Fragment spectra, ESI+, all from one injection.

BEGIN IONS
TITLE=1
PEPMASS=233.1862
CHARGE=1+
107.085 5 C8H11+
125.096 4 C8H13O+
127.076 5 C7H11O2+
135.080 6
152.108 4 C9H14NO+
153.091 7
170.118 100 C9H16NO2+
173.108 4
188.128 12 C9H18NO3+
215.119 14
END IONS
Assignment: C11H25N2O3+; most likely C11H21NO3 as [M+NH4]+. No structure assigned. (p = 0.85). RT = 251 s.
Ranked candidates for C11H21NO3 [M+NH4]+: 0.11 ethyl 9-amino-9-oxononanoate, CCOC(=O)CCCCCCCC(N)=O; 0.89 none of these

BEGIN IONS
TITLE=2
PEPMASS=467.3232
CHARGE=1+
96.081 41 C6H10N+
97.065 16 C6H9O+
209.165 12 C12H21N2O+
210.149 46 C12H20NO2+
227.175 10 C12H23N2O2+
336.229 9 C18H30N3O3+
337.212 21 C18H29N2O4+
354.239 38 C18H32N3O4+
449.313 100 C24H41N4O4+
467.322 20 C24H43N4O5+ precursor
END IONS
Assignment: C24H43N4O5+; most likely C24H42N4O5 as [M+H]+. No structure assigned. Likely class: Lactams. (p = 0.89). RT = 248 s

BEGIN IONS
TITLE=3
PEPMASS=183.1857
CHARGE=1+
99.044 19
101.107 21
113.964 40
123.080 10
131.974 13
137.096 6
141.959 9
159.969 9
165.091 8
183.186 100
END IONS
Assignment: C11H23N2+; most likely C11H22N2 as [M+H]+. No structure assigned. RT = 252 s

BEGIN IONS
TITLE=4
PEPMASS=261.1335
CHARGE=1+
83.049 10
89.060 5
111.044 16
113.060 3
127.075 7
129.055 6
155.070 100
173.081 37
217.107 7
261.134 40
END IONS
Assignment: Likely magnesium adduct ion: MgC12H19N3O2+. (p = 0.65). RT = 241 s

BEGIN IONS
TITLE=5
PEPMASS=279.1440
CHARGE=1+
83.049 6 C5H7O+
89.060 13 C4H9O2+
101.060 7 C5H9O2+
111.044 18 C6H7O2+
129.055 7 C6H9O3+
151.097 14 C6H15O4+
155.070 55
173.081 100 C8H13O4+
217.107 5 C10H17O5+
261.134 36 C12H21O6+
END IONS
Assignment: [M+H]+ of C12H22O7; a weak lead is O=C(CCCCC(=O)OCCOCCO)OCCO or something close to it. Likely class: Fatty Acyls. (p = 0.52). RT = 242 s.
Ranked candidates for C12H22O7 [M+H]+: 0.27 O=C(CCCCC(=O)OCCOCCO)OCCO; 0.03 6-[2-[2-(2-hydroxyethoxy)ethoxy]ethoxy]-6-oxohexanoic acid, O=C(O)CCCCC(=O)OCCOCCOCCO; 0.70 none of these

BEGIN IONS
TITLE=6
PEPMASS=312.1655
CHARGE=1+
85.065 45 C5H9O+
87.044 100 C4H7O2+
89.060 11 C4H9O2+
99.044 49 C5H7O2+
103.039 14 C4H7O3+
103.075 14 C5H11O2+
131.070 16 C6H11O3+
175.097 24 C8H15O4+
235.118 17 C10H19O6+
295.158 12
END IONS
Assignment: C12H26NO8+; most likely C12H22O8 as [M+NH4]+. No structure assigned. (p = 0.83). RT = 244 s

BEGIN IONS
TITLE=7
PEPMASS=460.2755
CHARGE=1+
87.044 4
89.060 24 C4H9O2+
99.044 100 C5H7O2+
103.039 13 C4H7O3+
117.055 15 C5H9O3+
133.086 16 C6H13O3+
161.081 17 C7H13O4+
361.129 4
407.134 4
425.147 4
END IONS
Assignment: C19H42NO11+; most likely C19H38O11 as [M+NH4]+. No structure assigned. (p = 0.87). RT = 250 s.
Ranked candidates for C19H38O11 [M+NH4]+: 0.30 O=C(O)CCOCCOCCOCCOCCOCCOCCOCCOCCO; 0.08 O=C(CCOCCOCCOCCOCCOCCOCCOCCO)OCCO (in silico); 0.62 none of these

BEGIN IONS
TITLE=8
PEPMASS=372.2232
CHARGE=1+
89.060 30 C4H9O2+
114.092 10
117.055 100 C5H9O3+
133.086 23 C6H13O3+
161.081 10 C7H13O4+
177.112 5 C8H17O4+
210.149 13 C12H20NO2+
242.175 9 C13H24NO3+
337.212 5
355.197 13 C15H31O9+
END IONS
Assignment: [M+NH4]+ of C15H30O9; a weak lead is COC(=O)COCCOCCOCCOCCOCCOCCO or something close to it. Likely class: Carboxylic acids and derivatives. (p = 0.51). RT = 250 s.
Ranked candidates for C15H30O9 [M+NH4]+: 0.16 COC(=O)COCCOCCOCCOCCOCCOCCO; 0.04 O=C(O)CCOCCOCCOCCOCCOCCOCCO; 0.80 none of these

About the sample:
Acquired on: Q Exactive
Run type: blank
Data set: Moorea2021 Diel PearlJam Recharge
